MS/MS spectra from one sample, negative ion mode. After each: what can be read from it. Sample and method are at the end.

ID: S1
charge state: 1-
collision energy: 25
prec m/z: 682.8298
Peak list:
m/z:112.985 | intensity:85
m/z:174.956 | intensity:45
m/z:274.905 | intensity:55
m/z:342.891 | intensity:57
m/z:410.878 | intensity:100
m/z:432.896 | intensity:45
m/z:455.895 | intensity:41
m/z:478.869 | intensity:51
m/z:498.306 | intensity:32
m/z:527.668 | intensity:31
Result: Likely inorganic or metal-containing ion. It comes off at 23.4 min.

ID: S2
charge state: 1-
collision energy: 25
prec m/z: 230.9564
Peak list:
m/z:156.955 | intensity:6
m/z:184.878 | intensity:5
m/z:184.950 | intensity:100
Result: Likely inorganic or metal-containing ion. It comes off at 23.5 min.

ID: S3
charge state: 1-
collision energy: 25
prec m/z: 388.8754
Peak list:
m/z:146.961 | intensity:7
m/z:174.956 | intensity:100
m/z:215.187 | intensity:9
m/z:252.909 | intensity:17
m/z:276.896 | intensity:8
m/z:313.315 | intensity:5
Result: Likely inorganic or metal-containing ion. It comes off at 23.5 min.

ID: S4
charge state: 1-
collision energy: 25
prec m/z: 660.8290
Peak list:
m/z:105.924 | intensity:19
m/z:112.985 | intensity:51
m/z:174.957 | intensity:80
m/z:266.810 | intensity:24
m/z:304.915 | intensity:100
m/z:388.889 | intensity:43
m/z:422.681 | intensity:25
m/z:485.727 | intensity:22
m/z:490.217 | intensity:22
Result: Likely inorganic or metal-containing ion. It comes off at 23.5 min.

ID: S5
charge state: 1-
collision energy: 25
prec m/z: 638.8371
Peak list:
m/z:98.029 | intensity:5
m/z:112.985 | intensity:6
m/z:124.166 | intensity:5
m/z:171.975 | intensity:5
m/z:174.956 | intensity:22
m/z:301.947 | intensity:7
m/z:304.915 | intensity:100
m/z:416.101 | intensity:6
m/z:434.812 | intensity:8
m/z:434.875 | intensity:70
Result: Likely inorganic or metal-containing ion. It comes off at 23.5 min.

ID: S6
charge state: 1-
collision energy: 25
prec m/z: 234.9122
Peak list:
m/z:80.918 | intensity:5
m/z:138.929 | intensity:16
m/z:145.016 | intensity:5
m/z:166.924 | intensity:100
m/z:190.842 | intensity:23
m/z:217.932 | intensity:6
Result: Likely inorganic or metal-containing ion. It comes off at 23.5 min.

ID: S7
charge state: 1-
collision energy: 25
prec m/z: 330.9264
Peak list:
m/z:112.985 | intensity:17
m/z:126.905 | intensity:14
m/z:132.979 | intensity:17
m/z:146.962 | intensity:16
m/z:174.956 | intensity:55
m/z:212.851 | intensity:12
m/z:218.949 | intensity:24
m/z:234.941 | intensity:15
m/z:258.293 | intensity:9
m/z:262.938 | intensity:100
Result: Likely inorganic or metal-containing ion. It comes off at 23.5 min.

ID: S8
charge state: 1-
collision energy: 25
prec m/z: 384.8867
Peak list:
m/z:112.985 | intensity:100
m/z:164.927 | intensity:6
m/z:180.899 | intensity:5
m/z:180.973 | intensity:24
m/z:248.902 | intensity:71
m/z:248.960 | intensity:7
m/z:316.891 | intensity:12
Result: Likely inorganic or metal-containing ion. The spectrum may be mixed. It comes off at 23.6 min.

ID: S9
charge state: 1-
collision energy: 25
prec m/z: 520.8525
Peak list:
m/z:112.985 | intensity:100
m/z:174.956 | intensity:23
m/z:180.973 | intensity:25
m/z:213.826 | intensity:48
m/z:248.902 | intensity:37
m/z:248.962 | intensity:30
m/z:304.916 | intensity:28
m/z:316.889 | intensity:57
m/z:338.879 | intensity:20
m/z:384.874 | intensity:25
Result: Likely inorganic or metal-containing ion. The spectrum may be mixed. It comes off at 23.6 min.

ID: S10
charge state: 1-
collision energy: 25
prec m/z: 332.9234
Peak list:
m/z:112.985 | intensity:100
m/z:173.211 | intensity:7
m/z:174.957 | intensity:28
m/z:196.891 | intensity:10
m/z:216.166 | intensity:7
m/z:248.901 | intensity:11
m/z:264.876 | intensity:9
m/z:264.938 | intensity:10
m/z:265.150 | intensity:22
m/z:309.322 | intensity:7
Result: Likely inorganic or metal-containing ion. This scan alone may not settle the call. It comes off at 23.6 min.

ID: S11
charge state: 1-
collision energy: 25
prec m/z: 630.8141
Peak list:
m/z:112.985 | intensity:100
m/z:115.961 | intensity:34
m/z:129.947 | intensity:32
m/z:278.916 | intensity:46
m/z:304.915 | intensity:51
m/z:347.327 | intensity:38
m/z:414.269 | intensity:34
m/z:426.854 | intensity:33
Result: Likely inorganic or metal-containing ion. It comes off at 23.6 min.

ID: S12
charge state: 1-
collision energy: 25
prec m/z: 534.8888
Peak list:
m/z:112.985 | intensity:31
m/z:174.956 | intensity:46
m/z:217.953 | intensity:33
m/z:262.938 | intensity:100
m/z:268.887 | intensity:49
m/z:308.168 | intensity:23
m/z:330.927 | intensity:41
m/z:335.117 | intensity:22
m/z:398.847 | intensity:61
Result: Likely inorganic or metal-containing ion. It comes off at 23.6 min.

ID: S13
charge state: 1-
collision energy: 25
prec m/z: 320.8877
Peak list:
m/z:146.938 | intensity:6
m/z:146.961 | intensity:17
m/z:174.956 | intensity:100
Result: Likely inorganic or metal-containing ion. It comes off at 23.6 min.

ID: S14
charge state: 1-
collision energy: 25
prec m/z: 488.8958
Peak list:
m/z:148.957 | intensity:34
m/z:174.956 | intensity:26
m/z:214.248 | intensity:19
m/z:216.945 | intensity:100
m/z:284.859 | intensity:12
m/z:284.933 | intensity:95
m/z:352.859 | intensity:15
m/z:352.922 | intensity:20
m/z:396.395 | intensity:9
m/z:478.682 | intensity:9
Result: Likely inorganic or metal-containing ion. It comes off at 23.7 min.

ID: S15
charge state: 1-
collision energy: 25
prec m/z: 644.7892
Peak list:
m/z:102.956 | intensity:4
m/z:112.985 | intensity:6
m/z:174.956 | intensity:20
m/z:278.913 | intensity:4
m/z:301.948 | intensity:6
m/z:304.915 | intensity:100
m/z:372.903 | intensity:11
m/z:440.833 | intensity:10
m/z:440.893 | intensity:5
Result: Likely inorganic or metal-containing ion. The spectrum may be mixed. It comes off at 23.7 min.

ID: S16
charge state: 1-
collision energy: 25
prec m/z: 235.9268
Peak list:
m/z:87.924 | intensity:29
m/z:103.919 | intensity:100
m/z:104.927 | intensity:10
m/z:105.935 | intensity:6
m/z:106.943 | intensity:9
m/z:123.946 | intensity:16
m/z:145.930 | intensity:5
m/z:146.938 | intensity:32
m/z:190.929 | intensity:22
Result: Likely inorganic or metal-containing ion. It comes off at 23.7 min.

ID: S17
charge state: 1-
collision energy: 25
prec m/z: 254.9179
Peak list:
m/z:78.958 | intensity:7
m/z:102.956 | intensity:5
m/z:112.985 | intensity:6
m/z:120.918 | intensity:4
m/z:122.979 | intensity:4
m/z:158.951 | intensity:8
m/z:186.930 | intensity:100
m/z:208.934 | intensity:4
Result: Likely inorganic or metal-containing ion. It comes off at 23.8 min.

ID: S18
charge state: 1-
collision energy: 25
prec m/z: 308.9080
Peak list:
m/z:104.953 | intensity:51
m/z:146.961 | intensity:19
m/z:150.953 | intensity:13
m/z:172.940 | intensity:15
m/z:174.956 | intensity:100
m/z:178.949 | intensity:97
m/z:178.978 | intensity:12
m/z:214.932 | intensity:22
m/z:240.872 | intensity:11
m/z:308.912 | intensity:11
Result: Likely inorganic or metal-containing ion. It comes off at 23.8 min.

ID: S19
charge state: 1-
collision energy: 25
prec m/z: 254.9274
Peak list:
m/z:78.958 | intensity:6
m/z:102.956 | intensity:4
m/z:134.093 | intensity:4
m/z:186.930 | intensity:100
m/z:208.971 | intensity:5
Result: Likely inorganic or metal-containing ion. The spectrum may be mixed. It comes off at 23.8 min.

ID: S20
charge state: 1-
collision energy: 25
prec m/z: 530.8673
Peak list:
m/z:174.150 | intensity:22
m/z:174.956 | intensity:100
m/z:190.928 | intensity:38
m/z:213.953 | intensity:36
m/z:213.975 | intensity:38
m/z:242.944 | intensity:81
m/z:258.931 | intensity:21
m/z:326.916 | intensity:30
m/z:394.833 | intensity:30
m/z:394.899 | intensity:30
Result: Likely inorganic or metal-containing ion. It comes off at 23.8 min.

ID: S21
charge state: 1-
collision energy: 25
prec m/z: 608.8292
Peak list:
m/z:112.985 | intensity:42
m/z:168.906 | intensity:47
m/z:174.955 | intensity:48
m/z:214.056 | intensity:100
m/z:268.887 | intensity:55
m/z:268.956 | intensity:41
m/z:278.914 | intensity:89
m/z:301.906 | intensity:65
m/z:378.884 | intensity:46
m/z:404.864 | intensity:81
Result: Likely inorganic or metal-containing ion. It comes off at 23.8 min.

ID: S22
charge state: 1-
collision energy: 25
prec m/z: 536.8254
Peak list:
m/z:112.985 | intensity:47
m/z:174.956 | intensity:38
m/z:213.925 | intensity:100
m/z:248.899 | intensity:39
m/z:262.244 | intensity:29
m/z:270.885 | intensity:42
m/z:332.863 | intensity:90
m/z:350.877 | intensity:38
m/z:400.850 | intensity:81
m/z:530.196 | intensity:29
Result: Likely inorganic or metal-containing ion. It comes off at 23.8 min.

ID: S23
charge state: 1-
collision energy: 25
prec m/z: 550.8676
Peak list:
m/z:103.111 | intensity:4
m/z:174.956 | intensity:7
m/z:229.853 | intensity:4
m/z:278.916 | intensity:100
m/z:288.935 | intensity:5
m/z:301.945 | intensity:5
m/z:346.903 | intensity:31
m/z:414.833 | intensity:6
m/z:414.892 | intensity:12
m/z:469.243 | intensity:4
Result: Likely inorganic or metal-containing ion. It comes off at 23.8 min.

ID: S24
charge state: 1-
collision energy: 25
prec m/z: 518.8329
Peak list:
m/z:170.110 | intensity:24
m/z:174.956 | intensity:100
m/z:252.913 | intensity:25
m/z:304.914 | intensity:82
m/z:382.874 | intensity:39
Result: Likely inorganic or metal-containing ion. It comes off at 23.9 min.

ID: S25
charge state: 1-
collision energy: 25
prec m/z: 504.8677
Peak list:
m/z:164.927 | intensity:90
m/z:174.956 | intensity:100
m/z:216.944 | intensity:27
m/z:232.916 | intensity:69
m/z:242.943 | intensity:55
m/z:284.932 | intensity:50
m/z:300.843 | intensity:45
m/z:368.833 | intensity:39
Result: Likely inorganic or metal-containing ion. It comes off at 23.9 min.

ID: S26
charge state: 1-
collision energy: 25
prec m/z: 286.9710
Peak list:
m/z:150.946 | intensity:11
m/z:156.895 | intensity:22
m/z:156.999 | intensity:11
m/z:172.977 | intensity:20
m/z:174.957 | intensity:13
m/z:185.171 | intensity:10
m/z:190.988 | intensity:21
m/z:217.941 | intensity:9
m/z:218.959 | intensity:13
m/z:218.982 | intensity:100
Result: Likely inorganic or metal-containing ion. It comes off at 23.9 min.

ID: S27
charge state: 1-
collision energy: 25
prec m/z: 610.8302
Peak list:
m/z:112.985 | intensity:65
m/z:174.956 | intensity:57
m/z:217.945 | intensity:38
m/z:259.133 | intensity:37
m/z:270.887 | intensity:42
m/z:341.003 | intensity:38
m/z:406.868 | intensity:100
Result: Likely inorganic or metal-containing ion. It comes off at 23.9 min.

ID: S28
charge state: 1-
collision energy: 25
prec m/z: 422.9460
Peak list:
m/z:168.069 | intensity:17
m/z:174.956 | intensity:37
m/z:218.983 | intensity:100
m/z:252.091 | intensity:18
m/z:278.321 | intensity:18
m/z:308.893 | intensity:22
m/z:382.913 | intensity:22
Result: Likely inorganic or metal-containing ion. It comes off at 24.0 min.

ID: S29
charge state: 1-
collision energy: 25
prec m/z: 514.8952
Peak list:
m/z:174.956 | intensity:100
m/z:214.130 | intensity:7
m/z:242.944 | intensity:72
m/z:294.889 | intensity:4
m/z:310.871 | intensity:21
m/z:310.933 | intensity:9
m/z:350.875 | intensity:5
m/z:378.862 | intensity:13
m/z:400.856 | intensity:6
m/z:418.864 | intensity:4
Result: Likely inorganic or metal-containing ion. It comes off at 24.0 min.

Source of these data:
Source: Homo sapiens
Acquired on: ABI Sciex 6600 TripleTOF
Genotype: wild type
Material: Cultured cells
Strain: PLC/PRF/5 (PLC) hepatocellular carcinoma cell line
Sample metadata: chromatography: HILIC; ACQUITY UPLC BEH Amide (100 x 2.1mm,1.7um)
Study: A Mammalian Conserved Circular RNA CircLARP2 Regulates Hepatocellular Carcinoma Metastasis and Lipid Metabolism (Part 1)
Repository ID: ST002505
